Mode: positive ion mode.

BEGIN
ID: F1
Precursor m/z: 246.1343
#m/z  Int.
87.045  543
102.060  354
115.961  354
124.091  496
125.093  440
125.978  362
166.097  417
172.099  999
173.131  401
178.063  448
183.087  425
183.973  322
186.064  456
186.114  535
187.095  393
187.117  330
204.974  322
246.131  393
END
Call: Ion formula probably C11H20NO5+. Another ion of the same compound would help confirm this. Much of the strong signal is not assigned to this ion. Retention 540 s.

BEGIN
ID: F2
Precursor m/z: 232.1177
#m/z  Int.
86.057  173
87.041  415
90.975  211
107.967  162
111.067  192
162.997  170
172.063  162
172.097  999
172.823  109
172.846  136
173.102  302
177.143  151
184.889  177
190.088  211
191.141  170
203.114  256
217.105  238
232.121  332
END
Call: Ion formula probably C10H18NO5+. This scan alone may not settle the call. Retention 541 s.

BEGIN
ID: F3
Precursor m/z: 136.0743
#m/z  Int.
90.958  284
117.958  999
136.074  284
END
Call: Ion formula probably C6H11NNaO+. Another ion of the same compound would help confirm this. Much of the strong signal is not assigned to this ion. Retention 541 s.

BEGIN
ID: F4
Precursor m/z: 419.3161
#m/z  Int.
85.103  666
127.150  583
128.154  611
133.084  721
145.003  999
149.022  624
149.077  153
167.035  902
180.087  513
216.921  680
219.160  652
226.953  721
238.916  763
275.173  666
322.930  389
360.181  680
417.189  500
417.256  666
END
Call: C26H43O4+; most likely C26H42O4 as [M+H]+. No structure assigned. Much of the strong signal is not assigned to this ion. Retention 542 s.

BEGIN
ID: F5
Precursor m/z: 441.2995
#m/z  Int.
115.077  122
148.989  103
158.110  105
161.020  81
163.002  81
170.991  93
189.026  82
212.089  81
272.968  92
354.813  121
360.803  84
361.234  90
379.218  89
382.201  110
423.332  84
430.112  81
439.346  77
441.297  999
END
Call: Ion formula probably C26H42NaO4+. Another ion of the same compound would help confirm this. Retention 543 s.

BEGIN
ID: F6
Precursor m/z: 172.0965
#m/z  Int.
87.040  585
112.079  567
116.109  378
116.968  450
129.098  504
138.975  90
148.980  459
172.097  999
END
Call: Ion formula probably C8H14NO3+. This scan alone may not settle the call. Much of the strong signal is not assigned to this ion. Retention 546 s.

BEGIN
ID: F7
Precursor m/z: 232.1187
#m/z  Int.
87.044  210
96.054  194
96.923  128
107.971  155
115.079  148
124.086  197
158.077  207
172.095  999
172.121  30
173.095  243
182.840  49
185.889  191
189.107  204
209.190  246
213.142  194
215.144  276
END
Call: Ion formula probably C10H18NO5+. This scan alone may not settle the call. Much of the strong signal is not assigned to this ion. Retention 546 s.

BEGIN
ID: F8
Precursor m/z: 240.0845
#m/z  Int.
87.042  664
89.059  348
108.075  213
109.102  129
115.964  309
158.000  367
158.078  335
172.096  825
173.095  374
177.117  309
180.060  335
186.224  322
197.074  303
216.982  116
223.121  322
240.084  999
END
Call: Low-mass fragments fit 89.059 C4H9O2+. Commonly read as 89.059 (polyethylene glycol unit), though other structures fit. No formula scored well. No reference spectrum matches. Retention 549 s.

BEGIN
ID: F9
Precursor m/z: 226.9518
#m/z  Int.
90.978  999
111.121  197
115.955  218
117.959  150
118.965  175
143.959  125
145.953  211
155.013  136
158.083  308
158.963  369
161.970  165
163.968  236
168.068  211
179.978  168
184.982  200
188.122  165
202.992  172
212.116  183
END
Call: Likely inorganic or metal-containing ion. This scan alone may not settle the call. Confidence 0.78. Retention 550 s.

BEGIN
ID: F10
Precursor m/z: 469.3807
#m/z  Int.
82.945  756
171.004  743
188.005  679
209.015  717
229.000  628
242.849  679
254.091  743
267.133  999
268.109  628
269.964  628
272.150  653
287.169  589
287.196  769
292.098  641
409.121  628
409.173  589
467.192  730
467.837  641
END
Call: No formula scored well. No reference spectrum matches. Retention 551 s.

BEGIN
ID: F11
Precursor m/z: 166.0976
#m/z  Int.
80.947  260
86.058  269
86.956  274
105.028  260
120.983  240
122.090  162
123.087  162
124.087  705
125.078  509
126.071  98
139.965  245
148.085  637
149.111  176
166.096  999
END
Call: Ion formula probably C8H12N3O+. This scan alone may not settle the call. Retention 552 s.

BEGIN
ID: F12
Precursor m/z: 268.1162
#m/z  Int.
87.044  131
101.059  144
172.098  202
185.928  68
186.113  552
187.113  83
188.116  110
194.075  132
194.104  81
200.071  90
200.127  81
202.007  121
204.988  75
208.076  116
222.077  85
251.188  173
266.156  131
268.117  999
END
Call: Ion formula C11H19NNaO5+; adduct and structure open. This scan alone may not settle the call. Retention 554 s.

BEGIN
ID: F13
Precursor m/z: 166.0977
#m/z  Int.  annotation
86.072  106  C3H8N3+ (C5H4O lost)
108.000  159
122.994  179
124.086  450  C6H10N3+ (C2H2O lost)
125.085  222
126.080  136
148.087  212  C8H10N3+ (H2O lost)
149.025  215
149.084  126
151.061  202
166.098  999  C8H12N3O+ (precursor)
END
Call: C8H12N3O+; most likely C8H11N3O as [M+H]+. No structure assigned. This scan alone may not settle the call. Confidence 0.80. Retention 555 s.

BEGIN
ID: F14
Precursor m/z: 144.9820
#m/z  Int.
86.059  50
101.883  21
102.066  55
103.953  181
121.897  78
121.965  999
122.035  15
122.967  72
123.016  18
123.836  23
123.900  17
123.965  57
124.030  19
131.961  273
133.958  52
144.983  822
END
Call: Likely inorganic or metal-containing ion. Confidence 0.80. Retention 556 s.

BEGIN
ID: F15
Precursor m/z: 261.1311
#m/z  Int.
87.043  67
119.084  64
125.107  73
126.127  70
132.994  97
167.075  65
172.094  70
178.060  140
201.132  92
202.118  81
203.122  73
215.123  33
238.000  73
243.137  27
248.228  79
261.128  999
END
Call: Low-mass fragments fit 126.127 C8H16N+, 87.043 C4H7O2+. No formula scored well. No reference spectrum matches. Retention 556 s.

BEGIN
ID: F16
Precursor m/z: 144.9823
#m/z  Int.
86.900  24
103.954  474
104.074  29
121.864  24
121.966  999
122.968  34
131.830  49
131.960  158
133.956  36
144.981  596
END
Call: Ion formula probably C5H2N2NaS+. This scan alone may not settle the call. Much of the strong signal is not assigned to this ion. Retention 557 s.

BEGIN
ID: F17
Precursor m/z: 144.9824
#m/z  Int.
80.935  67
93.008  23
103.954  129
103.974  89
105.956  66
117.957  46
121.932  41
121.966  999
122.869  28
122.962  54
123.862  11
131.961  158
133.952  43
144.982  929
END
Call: Likely inorganic or metal-containing ion. Confidence 0.80. Retention 558 s.

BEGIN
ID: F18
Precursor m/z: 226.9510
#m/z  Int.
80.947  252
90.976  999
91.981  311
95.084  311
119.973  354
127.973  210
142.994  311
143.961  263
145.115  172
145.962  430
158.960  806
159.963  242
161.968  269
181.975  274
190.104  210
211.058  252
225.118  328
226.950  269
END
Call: Likely inorganic or metal-containing ion. This scan alone may not settle the call. Confidence 0.78. Retention 560 s.

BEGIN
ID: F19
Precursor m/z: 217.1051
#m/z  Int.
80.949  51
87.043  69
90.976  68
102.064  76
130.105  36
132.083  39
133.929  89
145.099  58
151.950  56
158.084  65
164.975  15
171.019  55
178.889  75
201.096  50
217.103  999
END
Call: Likely inorganic or metal-containing ion. This scan alone may not settle the call. Confidence 0.76. Retention 561 s.

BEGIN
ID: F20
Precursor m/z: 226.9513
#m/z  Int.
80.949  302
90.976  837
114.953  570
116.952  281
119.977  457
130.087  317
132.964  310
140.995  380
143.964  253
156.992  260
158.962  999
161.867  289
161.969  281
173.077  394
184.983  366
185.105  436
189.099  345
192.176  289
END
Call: Likely inorganic or metal-containing ion. This scan alone may not settle the call. Confidence 0.78. Retention 564 s.

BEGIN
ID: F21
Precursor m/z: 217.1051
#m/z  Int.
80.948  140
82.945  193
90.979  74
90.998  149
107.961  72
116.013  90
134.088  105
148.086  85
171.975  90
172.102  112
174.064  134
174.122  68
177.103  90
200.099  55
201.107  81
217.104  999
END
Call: Likely inorganic or metal-containing ion. This scan alone may not settle the call. Confidence 0.77. Retention 564 s.

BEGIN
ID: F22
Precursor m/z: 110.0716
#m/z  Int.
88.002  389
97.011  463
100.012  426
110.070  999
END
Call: C5H8N3+; most likely C5H7N3 as [M+H]+. No structure assigned. Retention 565 s.

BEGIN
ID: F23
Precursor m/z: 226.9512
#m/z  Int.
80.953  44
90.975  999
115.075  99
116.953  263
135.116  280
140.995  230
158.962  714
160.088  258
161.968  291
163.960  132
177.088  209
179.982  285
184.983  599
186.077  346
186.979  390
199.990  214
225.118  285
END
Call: Probably not a sample metabolite as such: salt cluster ion, C3H3O6Na4+. This scan alone may not settle the call. Confidence 0.95. Retention 568 s.

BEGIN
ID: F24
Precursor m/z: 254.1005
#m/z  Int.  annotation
87.043  60  C4H7O2+ (C6H10NNaO3 lost)
127.138  29
147.837  31
172.096  712  C8H14NO3+ (C2H3NaO2 lost)
173.103  125
173.131  35
174.145  29
184.889  22
186.119  34
187.096  27
194.079  83  C8H13NNaO3+ (C2H4O2 lost)
194.121  28
209.101  29
214.963  23
226.131  22
238.139  36
239.155  84
254.100  999  C10H17NNaO5+ (precursor)
END
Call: C10H17NNaO5+; most likely C10H17NO5 as [M+Na]+. No structure assigned. Likely class: Carboxylic acids and derivatives. This scan alone may not settle the call. Confidence 0.72. Retention 570 s.
Ranked candidates for C10H17NO5 [M+Na]+: 2-[acetyl(2-acetyloxyethyl)amino]ethyl acetate, CC(=O)OCCN(CCOC(C)=O)C(C)=O (35%) | not listed (65%)

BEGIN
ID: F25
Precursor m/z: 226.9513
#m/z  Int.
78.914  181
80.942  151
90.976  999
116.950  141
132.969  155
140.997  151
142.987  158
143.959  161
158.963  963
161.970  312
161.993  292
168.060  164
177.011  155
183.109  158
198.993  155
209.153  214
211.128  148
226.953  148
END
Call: Probably not a sample metabolite as such: salt cluster ion, C3HO4F3Na3+. This scan alone may not settle the call. Confidence 0.95. Retention 574 s.

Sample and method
Sample origin: Homo sapiens
Mass spectrometer: maXis
Method: C18 positive ESI, maXis Q-TOF
Project: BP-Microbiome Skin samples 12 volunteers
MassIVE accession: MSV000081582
